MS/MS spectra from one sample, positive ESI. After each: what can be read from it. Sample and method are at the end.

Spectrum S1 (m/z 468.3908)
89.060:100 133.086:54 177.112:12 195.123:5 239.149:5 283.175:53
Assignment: C24H54NO7+; most likely C24H50O7 as [M+NH4]+. No structure assigned. tR 699 s.
Peak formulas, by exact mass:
283.175 C12H27O7+ (C12H27N lost)
239.149 C10H23O6+
195.123 C8H19O5+
Possible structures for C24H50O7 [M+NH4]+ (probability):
Hexaethylene glycol monododecyl ether, CCCCCCCCCCCCOCCOCCOCCOCCOCCOCCO, p=0.38
CCCCCCCCCCC(C)OCCOCCOCCOCCOCCOCCO (in silico), p=0.05
none of these, p=0.57

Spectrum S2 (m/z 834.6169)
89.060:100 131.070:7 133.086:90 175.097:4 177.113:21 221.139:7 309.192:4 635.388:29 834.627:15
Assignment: C41H88NO15+; most likely C41H84O15 as [M+NH4]+. No structure assigned. A better scan would help confirm this. tR 699 s.
Peak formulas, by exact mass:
221.139 C10H21O5+
175.097 C8H15O4+
131.070 C6H11O3+
89.060 C4H9O2+
Possible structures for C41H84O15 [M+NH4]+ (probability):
CCCCCCCCCCCCCOCCOCCOCCOCCOCCOCCOCCOCCOCCOCCOCCOCCOCCOCCO, p=0.35
CC(C)CCCCCCCCCCOCCOCCOCCOCCOCCOCCOCCOCCOCCOCCOCCOCCOCCOCCO, p=0.03
none of these, p=0.62

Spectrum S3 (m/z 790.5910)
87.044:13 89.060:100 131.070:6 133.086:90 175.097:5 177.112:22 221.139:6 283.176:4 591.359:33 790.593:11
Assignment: C39H84NO14+; most likely C39H80O14 as [M+NH4]+. No structure assigned. tR 699 s.
Peak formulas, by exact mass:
790.593 C39H84NO14+ precursor
591.359 C26H55O14+ (C13H29N lost)
221.139 C10H21O5+
175.097 C8H15O4+
131.070 C6H11O3+
89.060 C4H9O2+
87.044 C4H7O2+
Possible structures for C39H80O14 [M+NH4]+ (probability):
CCCCCCCCCCCCCOCCOCCOCCOCCOCCOCCOCCOCCOCCOCCOCCOCCOCCO, p=0.30
CCCCCCCCCCCC(C)OCCOCCOCCOCCOCCOCCOCCOCCOCCOCCOCCOCCOCCO (in silico), p=0.04
CC(C)CCCCCCCCCCOCCOCCOCCOCCOCCOCCOCCOCCOCCOCCOCCOCCOCCO, p=0.04
none of these, p=0.62

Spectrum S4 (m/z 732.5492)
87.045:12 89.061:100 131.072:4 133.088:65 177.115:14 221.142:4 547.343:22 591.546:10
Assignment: Tentative composition C36H78NO13+. A better scan would help confirm this. tR 700 s.

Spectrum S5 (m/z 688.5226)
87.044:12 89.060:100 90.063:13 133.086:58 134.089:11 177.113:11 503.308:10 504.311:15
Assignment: C34H74NO12+; most likely C34H70O12 as [M+NH4]+. No structure assigned. tR 700 s.
Peak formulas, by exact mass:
89.060 C4H9O2+
87.044 C4H7O2+
Possible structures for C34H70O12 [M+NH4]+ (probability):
CCCCCCCCCCCCOCCOCCOCCOCCOCCOCCOCCOCCOCCOCCOCCO, p=0.36
CCCCCCCCCCC(C)OCCOCCOCCOCCOCCOCCOCCOCCOCCOCCOCCO (in silico), p=0.04
none of these, p=0.60

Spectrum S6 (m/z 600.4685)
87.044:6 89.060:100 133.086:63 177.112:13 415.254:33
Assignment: Likely Polidocanol, CCCCCCCCCCCCOCCOCCOCCOCCOCCOCCOCCOCCOCCO or a close isomer (C30H62O10, [M+NH4]+). Class: Organooxygen compounds. tR 700 s.
Peak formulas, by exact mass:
415.254 C18H39O10+ (C12H27N lost)
89.060 C4H9O2+
87.044 C4H7O2+
Possible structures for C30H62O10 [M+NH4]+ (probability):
Polidocanol, CCCCCCCCCCCCOCCOCCOCCOCCOCCOCCOCCOCCOCCO, p=0.86
none of these, p=0.14

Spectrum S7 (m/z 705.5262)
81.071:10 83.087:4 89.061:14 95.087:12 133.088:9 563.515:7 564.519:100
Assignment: Tentative composition C38H75NO8P+. What was isolated is the M+1 isotope of that ion. tR 701 s.

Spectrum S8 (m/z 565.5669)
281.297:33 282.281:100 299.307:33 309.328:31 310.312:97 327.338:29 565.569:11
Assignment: The ion is C36H73N2O2+. A better scan would help confirm this. tR 702 s.

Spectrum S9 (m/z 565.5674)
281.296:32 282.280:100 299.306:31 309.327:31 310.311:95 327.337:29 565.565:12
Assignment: Likely N-[2-(hexadecanoylamino)ethyl]octadecanamide, CCCCCCCCCCCCCCCCCC(=O)NCCNC(=O)CCCCCCCCCCCCCCC or a close isomer (C36H72N2O2, [M+H]+). tR 705 s.
Peak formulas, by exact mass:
565.565 C36H73N2O2+ precursor
327.337 C20H43N2O+
310.311 C20H40NO+
309.327 C20H41N2+
299.306 C18H39N2O+
282.280 C18H36NO+
281.296 C18H37N2+
Possible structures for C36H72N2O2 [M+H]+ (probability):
N-[2-(hexadecanoylamino)ethyl]octadecanamide, CCCCCCCCCCCCCCCCCC(=O)NCCNC(=O)CCCCCCCCCCCCCCC, p=0.73
none of these, p=0.27

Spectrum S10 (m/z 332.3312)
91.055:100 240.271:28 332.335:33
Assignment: Tentatively Benzyl-dimethyl-tetradecylammonium, CCCCCCCCCCCCCC[N+](C)(C)Cc1ccccc1 or a related isomer (C23H42N, [M]+). Class: Benzene and substituted derivatives. tR 707 s.
Peak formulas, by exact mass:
91.055 C7H7+
Possible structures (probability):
Benzyl-dimethyl-tetradecylammonium, CCCCCCCCCCCCCC[N+](C)(C)Cc1ccccc1 as [M]+, p=0.58
Piptamine(antibiotic), CCCCCCCCCCCCCCCN(C)Cc1ccccc1 as [M+H]+, p=0.06
N-benzylhexadecan-1-amine, CCCCCCCCCCCCCCCCNCc1ccccc1 as [M+H]+, p=0.04
none of these, p=0.32

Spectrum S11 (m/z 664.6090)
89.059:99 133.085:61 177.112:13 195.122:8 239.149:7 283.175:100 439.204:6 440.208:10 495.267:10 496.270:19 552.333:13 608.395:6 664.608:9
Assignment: Tentative composition C38H82NO7+. tR 708 s.
Peak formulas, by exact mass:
664.608 C38H82NO7+ precursor
283.175 C12H27O7+
239.149 C10H23O6+
195.122 C8H19O5+
Possible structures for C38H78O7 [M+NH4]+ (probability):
CCCCCCCCCCCCCOCCOCCOCCOCCOCCOCCOCCCCCCCCCCCCC, p=0.13
CCCCCCCCCCCCCCCCCCCCCCCCCCOCCOCCOCCOCCOCCOCCO (in silico), p=0.06
none of these, p=0.81

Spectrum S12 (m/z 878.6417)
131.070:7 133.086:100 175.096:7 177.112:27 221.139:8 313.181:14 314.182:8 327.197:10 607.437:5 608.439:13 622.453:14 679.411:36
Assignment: Tentative composition C43H92NO16+. tR 708 s.
Peak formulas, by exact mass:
679.411 C30H63O16+ (C13H29N lost)
313.181 C23H23N+•
221.139 C10H21O5+
175.096 C8H15O4+
131.070 C6H11O3+
Possible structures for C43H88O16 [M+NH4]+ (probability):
CCCCCCCCCCCCCOCCOCCOCCOCCOCCOCCOCCOCCOCCOCCOCCOCCOCCOCCOCCO, p=0.32
none of these, p=0.68

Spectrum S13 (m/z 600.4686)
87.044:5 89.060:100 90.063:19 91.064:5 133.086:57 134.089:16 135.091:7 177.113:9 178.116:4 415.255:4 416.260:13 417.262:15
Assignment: Likely Polidocanol, CCCCCCCCCCCCOCCOCCOCCOCCOCCOCCOCCOCCOCCO or a close isomer (C30H62O10, [M+NH4]+). tR 708 s.
Peak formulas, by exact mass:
415.255 C18H39O10+ (C12H27N lost)
89.060 C4H9O2+
87.044 C4H7O2+
Possible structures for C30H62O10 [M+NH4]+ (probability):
Polidocanol, CCCCCCCCCCCCOCCOCCOCCOCCOCCOCCOCCOCCOCCO, p=0.83
none of these, p=0.17

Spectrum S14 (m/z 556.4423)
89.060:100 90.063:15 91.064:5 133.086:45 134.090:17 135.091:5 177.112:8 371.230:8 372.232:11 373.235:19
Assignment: Likely Octaethylene glycol monododecyl ether, CCCCCCCCCCCCOCCOCCOCCOCCOCCOCCOCCOCCO or a close isomer (C28H58O9, [M+NH4]+). tR 709 s.
Peak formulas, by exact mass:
89.060 C4H9O2+
Possible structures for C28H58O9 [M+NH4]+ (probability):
Octaethylene glycol monododecyl ether, CCCCCCCCCCCCOCCOCCOCCOCCOCCOCCOCCOCCO, p=0.72
none of these, p=0.28

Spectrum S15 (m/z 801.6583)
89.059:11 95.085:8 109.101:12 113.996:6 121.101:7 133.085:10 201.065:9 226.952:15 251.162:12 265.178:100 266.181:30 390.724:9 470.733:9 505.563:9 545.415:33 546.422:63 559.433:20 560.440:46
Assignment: Fragments with one fitting formula: 121.101 C9H13+, 109.101 C8H13+, 95.085 C7H11+, 89.059 C4H9O2+. tR 709 s.

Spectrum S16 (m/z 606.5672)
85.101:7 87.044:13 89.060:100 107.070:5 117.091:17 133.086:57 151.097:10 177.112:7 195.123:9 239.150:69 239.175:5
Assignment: Tentative composition C35H76NO6+. tR 709 s.
Peak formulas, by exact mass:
195.123 C8H19O5+
151.097 C6H15O4+
117.091 C6H13O2+
107.070 C4H11O3+
87.044 C4H7O2+
85.101 C6H13+
Possible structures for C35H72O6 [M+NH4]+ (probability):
CCCCCCCCCCCCCCCCCCCCCCCCCOCCOCCOCCOCCOCCO (in silico), p=0.17
none of these, p=0.83

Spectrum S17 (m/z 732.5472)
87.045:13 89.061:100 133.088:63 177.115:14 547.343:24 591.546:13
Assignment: Tentative composition C36H78NO13+. A better scan would help confirm this. tR 710 s.

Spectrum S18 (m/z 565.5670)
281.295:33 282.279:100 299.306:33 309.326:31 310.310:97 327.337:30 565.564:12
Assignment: Likely N-[2-(hexadecanoylamino)ethyl]octadecanamide, CCCCCCCCCCCCCCCCCC(=O)NCCNC(=O)CCCCCCCCCCCCCCC or a close isomer (C36H72N2O2, [M+H]+). tR 710 s.
Peak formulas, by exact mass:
565.564 C36H73N2O2+ precursor
327.337 C20H43N2O+
310.310 C20H40NO+
309.326 C20H41N2+
299.306 C18H39N2O+
282.279 C18H36NO+
281.295 C18H37N2+
Possible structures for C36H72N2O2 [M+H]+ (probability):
N-[2-(hexadecanoylamino)ethyl]octadecanamide, CCCCCCCCCCCCCCCCCC(=O)NCCNC(=O)CCCCCCCCCCCCCCC, p=0.73
none of these, p=0.27

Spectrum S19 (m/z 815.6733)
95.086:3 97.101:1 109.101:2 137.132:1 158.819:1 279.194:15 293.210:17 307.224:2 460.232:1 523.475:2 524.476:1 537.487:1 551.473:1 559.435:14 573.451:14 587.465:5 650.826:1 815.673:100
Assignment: Tentative composition C49H92NaO7+. tR 710 s.
Peak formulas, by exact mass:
815.673 C49H92NaO7+ precursor
587.465 C35H64NaO5+
573.451 C34H62NaO5+
559.435 C33H60NaO5+
537.487 C34H65O4+
307.224 C17H32NaO3+
293.210 C18H29O3+
137.132 C10H17+
109.101 C8H13+
97.101 C7H13+
95.086 C7H11+

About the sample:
Mass spectrometer: Orbitrap ID-X
Method: Orbitrap ID-X LC-MS/MS
Run type: blank
Dataset: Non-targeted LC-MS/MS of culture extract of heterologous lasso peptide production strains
